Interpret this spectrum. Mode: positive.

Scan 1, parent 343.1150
85.029: 13% [C4H5O2+]
89.060: 5% [C4H9O2+]
99.081: 15% [C6H11O+]
105.034: 6% [C7H5O+]
105.932: 3%
117.091: 100% [C6H13O2+]
118.094: 4%
127.076: 39% [C7H11O2+]
128.080: 3%
133.086: 7% [C6H13O3+]
137.060: 18% [C8H9O2+]
138.064: 5%
147.044: 19% [C9H7O2+]
163.039: 24% [C9H7O3+]
163.075: 11% [C10H11O2+]
163.097: 23% [C7H15O4+]
165.055: 17% [C9H9O3+]
189.053: 6% [C9H10NaO3+]
211.144: 16%
218.089: 3%
292.105: 5%
343.114: 45% [precursor]
-> Tentative composition C17H20NaO6+. This ion alone may not settle the call. tR 100 s.

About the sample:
Instrument: Q Exactive
Sample: material: bedding; run type: medium control
Data set: ONR RatStudy
